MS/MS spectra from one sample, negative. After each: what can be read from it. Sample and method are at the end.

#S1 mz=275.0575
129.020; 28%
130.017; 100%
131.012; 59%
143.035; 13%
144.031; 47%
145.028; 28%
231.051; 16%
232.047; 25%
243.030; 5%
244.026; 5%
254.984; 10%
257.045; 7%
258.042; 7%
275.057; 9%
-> Reads as nickel adduct ion (NiC12H15N3O-). Confidence 0.51. Observed at 13.8 min. CE 30.

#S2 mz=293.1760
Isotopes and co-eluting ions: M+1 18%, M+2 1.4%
99.007; 2%
130.015; 2%
131.012; 7%
136.088; 4%
192.115; 9%
193.158; 100% <C13H21O->
194.163; 8%
221.154; 3%
236.106; 2%
249.186; 44%
250.189; 4%
252.990; 2%
272.996; 3%
293.174; 16% <precursor>
-> Tentatively CC(C)(C)C1=CC(O)(CCC(=O)O)C=C(C(C)(C)C)C1=O (C17H26O4, [M-H]-). This scan alone may not settle the call. Confidence 0.64. Observed at 13.8 min. CE 30.
Ranked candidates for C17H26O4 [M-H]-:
0.64 CC(C)(C)C1=CC(O)(CCC(=O)O)C=C(C(C)(C)C)C1=O
0.09 2-(3,5-ditert-butyl-4-hydroxyphenoxy)propanoic acid, CC(Oc1cc(C(C)(C)C)c(O)c(C(C)(C)C)c1)C(=O)O
0.27 other

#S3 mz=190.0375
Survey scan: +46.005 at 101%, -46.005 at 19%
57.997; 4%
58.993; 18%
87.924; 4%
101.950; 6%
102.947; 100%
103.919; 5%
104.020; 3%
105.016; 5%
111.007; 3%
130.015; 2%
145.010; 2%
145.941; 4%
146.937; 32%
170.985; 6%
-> Likely inorganic or metal-containing ion. Confidence 0.80. Observed at 13.9 min. CE 30.

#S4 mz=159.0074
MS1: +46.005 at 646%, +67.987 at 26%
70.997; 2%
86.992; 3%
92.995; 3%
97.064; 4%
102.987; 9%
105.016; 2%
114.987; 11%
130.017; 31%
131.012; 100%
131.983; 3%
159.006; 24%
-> C9H3O3-; most likely C9H4O3 as [M-H]-. No structure assigned. Confidence 0.84. Observed at 13.9 min. CE 30.

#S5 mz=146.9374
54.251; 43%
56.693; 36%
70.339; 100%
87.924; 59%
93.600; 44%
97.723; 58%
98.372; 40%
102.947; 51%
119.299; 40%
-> Reads as iron adduct ion (FeC2H3O4-). Confidence 0.96. Observed at 14.0 min. CE 30.

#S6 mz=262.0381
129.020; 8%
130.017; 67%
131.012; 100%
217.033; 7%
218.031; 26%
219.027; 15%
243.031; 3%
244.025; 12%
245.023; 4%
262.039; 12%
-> Likely metal adduct ion. Confidence 0.60. Observed at 14.0 min. CE 30.

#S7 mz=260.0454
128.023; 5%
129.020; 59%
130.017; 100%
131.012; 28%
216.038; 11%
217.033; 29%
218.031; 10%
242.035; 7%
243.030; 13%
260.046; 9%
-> Unassigned. Observed at 14.0 min. CE 30.

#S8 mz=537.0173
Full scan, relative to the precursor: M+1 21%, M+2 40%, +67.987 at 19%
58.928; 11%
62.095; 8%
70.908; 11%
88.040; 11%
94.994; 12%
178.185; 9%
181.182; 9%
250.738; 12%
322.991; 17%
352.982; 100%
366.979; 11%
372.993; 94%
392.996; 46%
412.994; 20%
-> Unknown. Observed at 14.0 min. CE 30.

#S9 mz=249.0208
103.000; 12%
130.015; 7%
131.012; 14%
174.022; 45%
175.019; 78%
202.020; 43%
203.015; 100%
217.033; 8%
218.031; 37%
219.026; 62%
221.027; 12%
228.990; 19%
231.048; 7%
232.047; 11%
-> Neutral losses: CH2O2 to 203.015, C2H2O3 to 175.019. Observed at 14.1 min. CE 30.

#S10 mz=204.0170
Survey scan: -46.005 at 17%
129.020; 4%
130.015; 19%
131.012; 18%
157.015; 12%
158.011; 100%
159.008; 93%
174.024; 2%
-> Neutral losses: CH2O2 to 158.011, C2H2O3 to 130.015. Tentative formulas, best first: C5H7N3O4P- 0.17. Observed at 14.1 min. CE 30.

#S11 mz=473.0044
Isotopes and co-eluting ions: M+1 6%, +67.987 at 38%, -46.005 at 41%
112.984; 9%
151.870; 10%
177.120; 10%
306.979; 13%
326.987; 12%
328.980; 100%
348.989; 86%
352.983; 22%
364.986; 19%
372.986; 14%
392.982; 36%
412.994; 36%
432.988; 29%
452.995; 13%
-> Likely metal adduct ion. Confidence 0.57. Observed at 14.1 min. CE 30.

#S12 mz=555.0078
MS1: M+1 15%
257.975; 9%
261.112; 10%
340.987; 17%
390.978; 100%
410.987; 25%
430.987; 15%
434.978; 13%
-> Likely inorganic or metal-containing ion. Confidence 0.80. Observed at 14.1 min. CE 30.

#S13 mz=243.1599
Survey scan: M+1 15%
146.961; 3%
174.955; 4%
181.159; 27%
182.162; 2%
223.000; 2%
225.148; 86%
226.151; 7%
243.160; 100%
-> Neutral losses: H2O to 225.148. Tentative formulas, best first: C13H23O4- 0.94. If right, neutral C13H24O4, [M-H]-. If C13H23O4-: main product ions: 225.148 C13H21O3-, 181.159 C12H21O-. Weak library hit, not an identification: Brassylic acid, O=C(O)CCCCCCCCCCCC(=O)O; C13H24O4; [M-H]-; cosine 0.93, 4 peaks. Observed at 14.1 min. CE 30.

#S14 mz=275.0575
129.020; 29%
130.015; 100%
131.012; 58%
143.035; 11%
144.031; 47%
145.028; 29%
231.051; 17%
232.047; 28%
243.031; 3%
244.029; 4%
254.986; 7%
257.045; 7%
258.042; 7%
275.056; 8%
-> Reads as nickel adduct ion (NiC12H15N3O-). Confidence 0.51. Observed at 14.1 min. CE 30.

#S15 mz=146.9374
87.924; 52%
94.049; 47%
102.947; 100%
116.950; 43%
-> Likely inorganic or metal-containing ion. Confidence 0.65. Observed at 14.2 min. CE 30.

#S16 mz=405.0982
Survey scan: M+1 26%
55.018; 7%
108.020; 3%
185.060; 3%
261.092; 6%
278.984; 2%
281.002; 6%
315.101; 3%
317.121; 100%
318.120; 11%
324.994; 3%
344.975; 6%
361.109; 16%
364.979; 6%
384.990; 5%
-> Ion formula probably C23H17O7-. Observed at 14.2 min. CE 30.

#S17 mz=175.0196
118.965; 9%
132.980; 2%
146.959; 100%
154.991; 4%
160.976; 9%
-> Likely inorganic or metal-containing ion. Confidence 0.80. Observed at 14.2 min. CE 30.

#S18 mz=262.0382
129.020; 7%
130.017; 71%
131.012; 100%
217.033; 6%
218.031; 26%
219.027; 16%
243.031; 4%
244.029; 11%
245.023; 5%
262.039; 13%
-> Likely metal adduct ion. Confidence 0.60. Observed at 14.3 min. CE 30.

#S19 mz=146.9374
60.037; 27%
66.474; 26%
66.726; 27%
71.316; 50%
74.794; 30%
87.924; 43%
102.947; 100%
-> Likely inorganic or metal-containing ion. Confidence 0.80. Observed at 14.3 min. CE 30.

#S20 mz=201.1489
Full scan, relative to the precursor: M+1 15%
59.012; 100% <C2H3O2->
62.981; 2%
95.918; 2%
117.014; 3%
128.023; 4%
142.923; 3%
150.016; 2%
156.018; 24%
160.985; 3%
164.833; 3%
174.024; 3%
180.990; 8%
201.149; 22% <precursor>
-> C11H21O3-; most likely C11H22O3 as [M-H]-. No structure assigned. Confidence 0.75. Observed at 14.3 min. CE 30.

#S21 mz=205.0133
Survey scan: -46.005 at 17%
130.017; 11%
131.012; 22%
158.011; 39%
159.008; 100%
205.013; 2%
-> Ion formula probably C10H5O5-. Another ion of the same compound would help confirm this. Confidence 0.71. Observed at 14.3 min. CE 30.

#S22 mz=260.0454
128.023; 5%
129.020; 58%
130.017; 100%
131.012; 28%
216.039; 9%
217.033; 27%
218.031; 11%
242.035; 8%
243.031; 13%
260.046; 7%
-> Unassigned. Observed at 14.4 min. CE 30.

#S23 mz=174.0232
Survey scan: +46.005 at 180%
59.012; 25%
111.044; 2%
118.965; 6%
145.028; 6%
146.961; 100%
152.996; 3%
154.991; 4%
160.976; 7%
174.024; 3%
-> Likely inorganic or metal-containing ion. Confidence 0.80. Observed at 14.4 min. CE 30.

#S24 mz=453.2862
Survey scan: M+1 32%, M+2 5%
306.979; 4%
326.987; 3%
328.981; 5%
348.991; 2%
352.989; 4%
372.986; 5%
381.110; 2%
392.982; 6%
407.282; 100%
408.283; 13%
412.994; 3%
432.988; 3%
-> Ion formula probably C25H41O7-. Observed at 14.4 min. CE 30.

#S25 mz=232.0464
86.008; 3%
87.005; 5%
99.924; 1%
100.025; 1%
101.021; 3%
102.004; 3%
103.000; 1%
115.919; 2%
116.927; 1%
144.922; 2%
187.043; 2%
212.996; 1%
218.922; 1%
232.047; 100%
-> Unknown. Observed at 14.5 min. CE 30.

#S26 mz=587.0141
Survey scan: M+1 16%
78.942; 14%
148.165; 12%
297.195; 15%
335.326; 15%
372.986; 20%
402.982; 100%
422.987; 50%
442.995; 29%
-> Likely inorganic or metal-containing ion. This scan alone may not settle the call. Confidence 0.78. Observed at 14.5 min. CE 30.

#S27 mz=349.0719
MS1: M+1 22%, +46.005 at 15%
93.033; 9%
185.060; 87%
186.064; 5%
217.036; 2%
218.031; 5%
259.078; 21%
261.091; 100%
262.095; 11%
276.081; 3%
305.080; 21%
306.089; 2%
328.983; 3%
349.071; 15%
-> C20H13O6-; most likely C20H14O6 as [M-H]-. No structure assigned. Observed at 14.5 min. CE 30.

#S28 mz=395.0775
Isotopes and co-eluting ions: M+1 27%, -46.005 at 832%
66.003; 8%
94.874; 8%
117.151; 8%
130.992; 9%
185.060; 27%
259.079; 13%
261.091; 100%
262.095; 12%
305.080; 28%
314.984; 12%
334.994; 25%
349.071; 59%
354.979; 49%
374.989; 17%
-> Composition C21H15O8-; not identified further. Observed at 14.5 min. CE 30.

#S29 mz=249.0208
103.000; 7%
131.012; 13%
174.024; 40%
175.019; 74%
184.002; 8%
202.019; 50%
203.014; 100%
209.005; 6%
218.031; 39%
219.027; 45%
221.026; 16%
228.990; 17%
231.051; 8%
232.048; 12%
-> Neutral losses: CH2O2 to 203.014, C2H2O3 to 175.019. Observed at 14.6 min. CE 30.

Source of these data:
Species: Homo sapiens
MS platform: Agilent 6545 QTOF
Extract: 80% methanol
Strain: MDA-MB-231
Material: breast cancer cells
Genotype: control (empty vector)
Sample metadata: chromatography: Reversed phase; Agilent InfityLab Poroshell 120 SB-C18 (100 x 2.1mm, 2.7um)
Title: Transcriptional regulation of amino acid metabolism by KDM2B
